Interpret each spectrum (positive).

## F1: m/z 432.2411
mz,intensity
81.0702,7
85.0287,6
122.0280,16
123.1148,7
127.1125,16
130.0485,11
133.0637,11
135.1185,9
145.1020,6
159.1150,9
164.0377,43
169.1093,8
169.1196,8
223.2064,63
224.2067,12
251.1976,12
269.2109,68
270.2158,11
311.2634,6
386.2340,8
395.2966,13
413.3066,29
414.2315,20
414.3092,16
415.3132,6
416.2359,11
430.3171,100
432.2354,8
Likely formula C21H37NO6S ([M+H]+, ion C21H38NO6S+). Observed at 6.0 min.
Annotated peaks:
- m/z 414.2315 C21H36NO5S+
- m/z 386.2340 C20H36NO4S+
- m/z 269.2109 C16H29O3+
- m/z 251.1976 C16H27O2+
- m/z 223.2064 C15H27O+
- m/z 164.0377 C5H10NO3S+
- m/z 159.1150 C12H15+
- m/z 145.1020 C11H13+
- m/z 133.0637 C9H9O+
- m/z 130.0485 C5H8NO3+
- m/z 127.1125 C8H15O+
- m/z 122.0280 C3H8NO2S+
- m/z 85.0287 C4H5O2+
- m/z 81.0702 C6H9+

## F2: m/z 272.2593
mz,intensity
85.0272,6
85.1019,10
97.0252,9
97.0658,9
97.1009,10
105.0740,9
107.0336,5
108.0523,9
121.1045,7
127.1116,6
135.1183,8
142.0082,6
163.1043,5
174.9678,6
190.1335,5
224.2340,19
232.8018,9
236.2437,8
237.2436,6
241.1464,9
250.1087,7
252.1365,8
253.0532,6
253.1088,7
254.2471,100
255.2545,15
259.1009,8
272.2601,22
Likely formula C16H33NO2 ([M+H]+, ion C16H34NO2+). Observed at 6.0 min.
Annotated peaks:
- m/z 272.2601 C16H34NO2+ precursor
- m/z 254.2471 C16H32NO+
- m/z 135.1183 C10H15+
- m/z 127.1116 C8H15O+
- m/z 97.1009 C7H13+
- m/z 97.0658 C6H9O+
- m/z 85.1019 C6H13+
- m/z 85.0272 C4H5O2+

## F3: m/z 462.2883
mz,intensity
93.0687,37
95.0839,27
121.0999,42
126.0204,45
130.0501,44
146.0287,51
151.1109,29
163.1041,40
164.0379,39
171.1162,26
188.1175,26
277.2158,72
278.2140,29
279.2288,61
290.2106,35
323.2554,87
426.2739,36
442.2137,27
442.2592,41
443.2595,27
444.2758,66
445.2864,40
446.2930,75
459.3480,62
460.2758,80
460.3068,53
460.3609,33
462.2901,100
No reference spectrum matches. Ranked ion formulas (unconfirmed): C23H44NO6S+, score 0.26. Neutral losses: H2O to 444.2758. Observed at 5.9 min.

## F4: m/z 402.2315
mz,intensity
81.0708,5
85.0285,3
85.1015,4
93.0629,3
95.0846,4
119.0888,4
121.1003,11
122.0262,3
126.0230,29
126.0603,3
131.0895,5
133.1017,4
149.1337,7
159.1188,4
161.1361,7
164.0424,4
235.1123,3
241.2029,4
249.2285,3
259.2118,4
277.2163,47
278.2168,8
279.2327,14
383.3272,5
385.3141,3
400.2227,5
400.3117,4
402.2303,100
A weak lead: FA 18:3;O amide of taurine, C20H35NO5S, [M+H]+. A better scan would help confirm this. Observed at 5.9 min.
Annotated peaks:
- m/z 402.2303 C20H36NO5S+ precursor
- m/z 279.2327 C18H31O2+
- m/z 161.1361 C9H21S+
- m/z 159.1188 C9H19S+
- m/z 149.1337 C11H17+
- m/z 133.1017 C10H13+
- m/z 131.0895 C7H15S+
- m/z 126.0230 C2H8NO3S+
- m/z 122.0262 C3H8NO2S+
- m/z 121.1003 C9H13+
- m/z 119.0888 C6H15S+
- m/z 95.0846 C7H11+
- m/z 85.1015 C6H13+
- m/z 85.0285 C4H5O2+
- m/z 81.0708 C6H9+

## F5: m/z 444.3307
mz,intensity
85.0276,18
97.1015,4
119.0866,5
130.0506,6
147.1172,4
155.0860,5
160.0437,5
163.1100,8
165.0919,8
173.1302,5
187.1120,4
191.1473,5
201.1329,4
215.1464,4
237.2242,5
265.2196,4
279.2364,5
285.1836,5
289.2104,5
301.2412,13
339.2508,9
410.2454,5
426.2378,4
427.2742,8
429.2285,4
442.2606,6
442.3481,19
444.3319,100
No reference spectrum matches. Formula: undetermined. By mass alone: 155.0860 C12H11+, 147.1172 C11H15+, 97.1015 C7H13+. Observed at 5.9 min.

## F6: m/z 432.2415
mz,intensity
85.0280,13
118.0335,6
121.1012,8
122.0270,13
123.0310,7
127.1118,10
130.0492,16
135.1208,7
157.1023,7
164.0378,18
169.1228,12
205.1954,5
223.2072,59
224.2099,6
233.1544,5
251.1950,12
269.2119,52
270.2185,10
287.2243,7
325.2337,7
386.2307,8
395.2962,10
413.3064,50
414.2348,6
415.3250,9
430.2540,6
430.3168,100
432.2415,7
Likely formula C21H37NO6S ([M+H]+, ion C21H38NO6S+). Observed at 6.0 min.
Annotated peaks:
- m/z 432.2415 C21H38NO6S+ precursor
- m/z 414.2348 C21H36NO5S+
- m/z 325.2337 C19H33O4+
- m/z 269.2119 C16H29O3+
- m/z 223.2072 C15H27O+
- m/z 205.1954 C15H25+
- m/z 169.1228 C10H17O2+
- m/z 164.0378 C5H10NO3S+
- m/z 157.1023 C12H13+
- m/z 130.0492 C5H8NO3+
- m/z 127.1118 C8H15O+
- m/z 122.0270 C3H8NO2S+
- m/z 121.1012 C9H13+
- m/z 118.0335 C4H8NOS+
- m/z 85.0280 C4H5O2+

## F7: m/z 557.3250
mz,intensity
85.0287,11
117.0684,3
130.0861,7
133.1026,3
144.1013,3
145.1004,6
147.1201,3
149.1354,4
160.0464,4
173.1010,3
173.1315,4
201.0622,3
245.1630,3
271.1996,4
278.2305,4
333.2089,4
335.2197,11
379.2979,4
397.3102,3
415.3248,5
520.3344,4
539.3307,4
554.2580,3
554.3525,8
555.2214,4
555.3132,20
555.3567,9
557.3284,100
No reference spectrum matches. Formula: undetermined. By mass alone: 85.0287 C4H5O2+. Observed at 6.0 min.

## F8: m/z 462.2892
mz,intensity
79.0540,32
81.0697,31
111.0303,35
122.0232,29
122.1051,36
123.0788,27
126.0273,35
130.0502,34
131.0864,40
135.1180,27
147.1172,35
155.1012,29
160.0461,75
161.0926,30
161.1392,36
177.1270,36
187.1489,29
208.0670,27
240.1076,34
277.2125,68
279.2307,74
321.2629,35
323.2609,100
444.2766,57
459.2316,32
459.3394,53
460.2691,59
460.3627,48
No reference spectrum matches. Formula: undetermined. Neutral losses: H2O to 444.2766. By mass alone: 161.1392 C6H17N4O+, 147.1172 C11H15+, 135.1180 C10H15+. Observed at 5.8 min.

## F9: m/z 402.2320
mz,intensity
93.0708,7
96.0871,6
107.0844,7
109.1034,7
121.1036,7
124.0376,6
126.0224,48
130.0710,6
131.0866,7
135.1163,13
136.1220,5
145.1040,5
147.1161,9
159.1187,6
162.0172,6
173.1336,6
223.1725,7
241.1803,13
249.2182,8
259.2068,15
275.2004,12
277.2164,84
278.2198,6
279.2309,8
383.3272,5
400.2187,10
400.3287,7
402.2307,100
Likely formula C20H35NO5S ([M+H]+, ion C20H36NO5S+). Observed at 5.9 min.
Annotated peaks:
- m/z 402.2307 C20H36NO5S+ precursor
- m/z 279.2309 C18H31O2+
- m/z 275.2004 C18H27O2+
- m/z 241.1803 C14H25O3+
- m/z 173.1336 C13H17+
- m/z 159.1187 C9H19S+
- m/z 147.1161 C11H15+
- m/z 145.1040 C8H17S+
- m/z 135.1163 C10H15+
- m/z 131.0866 C10H11+
- m/z 126.0224 C2H8NO3S+
- m/z 124.0376 C6H6NO2+
- m/z 107.0844 C8H11+
- m/z 93.0708 C7H9+

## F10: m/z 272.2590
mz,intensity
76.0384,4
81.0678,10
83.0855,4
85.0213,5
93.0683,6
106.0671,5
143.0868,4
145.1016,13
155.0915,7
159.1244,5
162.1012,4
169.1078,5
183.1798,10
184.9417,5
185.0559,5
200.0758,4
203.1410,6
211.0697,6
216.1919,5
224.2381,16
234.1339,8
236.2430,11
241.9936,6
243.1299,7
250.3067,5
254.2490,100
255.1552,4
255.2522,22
Likely formula C16H33NO2 ([M+H]+, ion C16H34NO2+). Observed at 6.0 min.
Annotated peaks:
- m/z 254.2490 C16H32NO+
- m/z 224.2381 C15H30N+
- m/z 93.0683 C7H9+
- m/z 83.0855 C6H11+

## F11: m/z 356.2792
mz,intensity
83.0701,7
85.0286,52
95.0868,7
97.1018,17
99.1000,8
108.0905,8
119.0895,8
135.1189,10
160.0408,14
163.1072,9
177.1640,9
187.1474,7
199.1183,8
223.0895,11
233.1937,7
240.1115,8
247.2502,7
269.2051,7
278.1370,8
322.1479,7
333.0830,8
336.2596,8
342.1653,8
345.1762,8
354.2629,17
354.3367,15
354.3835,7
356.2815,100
Best ion formula, uncertain: C20H38NO4+. Observed at 6.0 min.

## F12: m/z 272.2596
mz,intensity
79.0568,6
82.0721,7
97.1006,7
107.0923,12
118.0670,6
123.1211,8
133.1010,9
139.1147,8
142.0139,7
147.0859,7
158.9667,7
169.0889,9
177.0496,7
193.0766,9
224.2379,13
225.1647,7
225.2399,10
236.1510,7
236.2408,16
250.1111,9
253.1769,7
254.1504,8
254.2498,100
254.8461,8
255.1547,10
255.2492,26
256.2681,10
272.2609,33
Best ion formula, uncertain: C16H34NO2+. Observed at 6.0 min.
Annotated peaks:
- m/z 272.2609 C16H34NO2+ precursor
- m/z 254.2498 C16H32NO+
- m/z 224.2379 C15H30N+
- m/z 133.1010 C10H13+
- m/z 97.1006 C7H13+

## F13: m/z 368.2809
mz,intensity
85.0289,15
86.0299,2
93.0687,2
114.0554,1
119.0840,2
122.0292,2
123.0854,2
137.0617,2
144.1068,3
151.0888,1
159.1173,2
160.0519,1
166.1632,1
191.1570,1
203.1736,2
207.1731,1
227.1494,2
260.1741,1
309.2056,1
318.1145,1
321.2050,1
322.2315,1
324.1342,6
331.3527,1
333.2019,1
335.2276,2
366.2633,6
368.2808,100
Best ion formula, uncertain: C21H38NO4+. Observed at 6.0 min.

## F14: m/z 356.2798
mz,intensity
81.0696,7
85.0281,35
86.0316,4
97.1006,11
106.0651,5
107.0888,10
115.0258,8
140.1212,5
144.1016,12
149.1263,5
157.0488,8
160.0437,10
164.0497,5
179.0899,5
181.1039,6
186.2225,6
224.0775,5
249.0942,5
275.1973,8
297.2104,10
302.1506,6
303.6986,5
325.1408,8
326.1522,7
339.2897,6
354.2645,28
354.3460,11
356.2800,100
Best ion formula, uncertain: C20H38NO4+. Observed at 6.0 min.

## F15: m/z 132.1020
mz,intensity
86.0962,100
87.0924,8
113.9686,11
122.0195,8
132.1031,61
Tentatively Leucine, CC(C)CC(N)C(=O)O or a related isomer (C6H13NO2, [M+H]+). Observed at 5.8 min.
Structure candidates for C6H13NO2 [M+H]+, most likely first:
- Leucine, CC(C)CC(N)C(=O)O (60%)
- Isoleucine, CCC(C)C(N)C(=O)O (6%)
- none of these (34%)
Annotated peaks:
- m/z 132.1031 C6H14NO2+ precursor
- m/z 86.0962 C5H12N+

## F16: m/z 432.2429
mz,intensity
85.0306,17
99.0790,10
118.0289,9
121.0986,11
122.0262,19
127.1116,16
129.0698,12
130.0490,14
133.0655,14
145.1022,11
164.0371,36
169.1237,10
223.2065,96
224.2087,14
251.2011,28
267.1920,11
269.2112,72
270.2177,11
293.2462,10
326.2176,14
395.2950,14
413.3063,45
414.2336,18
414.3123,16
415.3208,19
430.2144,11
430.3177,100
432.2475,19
Likely formula C21H37NO6S ([M+H]+, ion C21H38NO6S+). Class: Carboxylic acids and derivatives. Observed at 6.0 min.
Annotated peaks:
- m/z 414.2336 C21H36NO5S+
- m/z 326.2176 C18H32NO2S+
- m/z 293.2462 C19H33O2+
- m/z 269.2112 C16H29O3+
- m/z 251.2011 C16H27O2+
- m/z 223.2065 C15H27O+
- m/z 169.1237 C10H17O2+
- m/z 164.0371 C5H10NO3S+
- m/z 145.1022 C11H13+
- m/z 133.0655 C9H9O+
- m/z 130.0490 C5H8NO3+
- m/z 129.0698 C10H9+
- m/z 127.1116 C8H15O+
- m/z 122.0262 C3H8NO2S+
- m/z 118.0289 C7H4NO+
- m/z 99.0790 C6H11O+

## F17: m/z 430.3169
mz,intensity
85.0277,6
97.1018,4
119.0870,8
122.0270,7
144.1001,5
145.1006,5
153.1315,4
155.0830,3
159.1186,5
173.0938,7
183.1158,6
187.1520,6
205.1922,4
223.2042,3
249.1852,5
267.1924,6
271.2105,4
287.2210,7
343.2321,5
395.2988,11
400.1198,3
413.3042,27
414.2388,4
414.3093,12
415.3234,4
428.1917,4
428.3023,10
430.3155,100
Best ion formula, uncertain: C23H44NO6+. A better scan would help confirm this. Observed at 5.9 min.

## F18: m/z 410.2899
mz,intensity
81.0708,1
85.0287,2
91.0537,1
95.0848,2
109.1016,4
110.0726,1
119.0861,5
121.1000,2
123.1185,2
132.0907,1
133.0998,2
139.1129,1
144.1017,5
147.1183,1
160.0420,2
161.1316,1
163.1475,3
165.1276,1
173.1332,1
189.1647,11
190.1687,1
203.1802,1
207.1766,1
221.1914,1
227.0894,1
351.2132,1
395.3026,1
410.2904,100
Likely formula C23H39NO5 ([M+H]+, ion C23H40NO5+). Observed at 5.9 min.
Annotated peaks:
- m/z 410.2904 C23H40NO5+ precursor
- m/z 351.2132 C20H31O5+
- m/z 227.0894 C11H15O5+
- m/z 221.1914 C15H25O+
- m/z 203.1802 C15H23+
- m/z 189.1647 C14H21+
- m/z 173.1332 C13H17+
- m/z 165.1276 C11H17O+
- m/z 163.1475 C12H19+
- m/z 161.1316 C12H17+
- m/z 147.1183 C11H15+
- m/z 144.1017 C7H14NO2+
- m/z 139.1129 C9H15O+
- m/z 133.0998 C10H13+
- m/z 121.1000 C9H13+
- m/z 119.0861 C9H11+
- m/z 109.1016 C8H13+
- m/z 95.0848 C7H11+
- m/z 91.0537 C7H7+
- m/z 85.0287 C4H5O2+
- m/z 81.0708 C6H9+

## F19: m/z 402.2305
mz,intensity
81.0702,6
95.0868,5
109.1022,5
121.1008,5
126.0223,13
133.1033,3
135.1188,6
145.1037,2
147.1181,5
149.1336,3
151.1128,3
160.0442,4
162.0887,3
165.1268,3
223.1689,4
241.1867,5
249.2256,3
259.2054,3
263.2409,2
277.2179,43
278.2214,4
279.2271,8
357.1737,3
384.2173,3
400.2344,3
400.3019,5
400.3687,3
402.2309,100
Best ion formula, uncertain: C20H36NO5S+. Class: Fatty Acyls. Observed at 5.9 min.
Annotated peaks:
- m/z 402.2309 C20H36NO5S+ precursor
- m/z 384.2173 C20H34NO4S+
- m/z 357.1737 C18H29O5S+
- m/z 259.2054 C18H27O+
- m/z 223.1689 C14H23O2+
- m/z 165.1268 C11H17O+
- m/z 160.0442 C6H10NO2S+
- m/z 151.1128 C10H15O+
- m/z 149.1336 C11H17+
- m/z 147.1181 C11H15+
- m/z 145.1037 C8H17S+
- m/z 133.1033 C7H17S+
- m/z 126.0223 C2H8NO3S+
- m/z 121.1008 C9H13+
- m/z 109.1022 C8H13+
- m/z 95.0868 C7H11+
- m/z 81.0702 C6H9+

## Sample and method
Source: Mus musculus
Acquired on: maXis
Preparation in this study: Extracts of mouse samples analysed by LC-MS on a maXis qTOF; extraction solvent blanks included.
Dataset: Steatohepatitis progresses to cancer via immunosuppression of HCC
Tags: HCC, NAFLD, NASH
Accession: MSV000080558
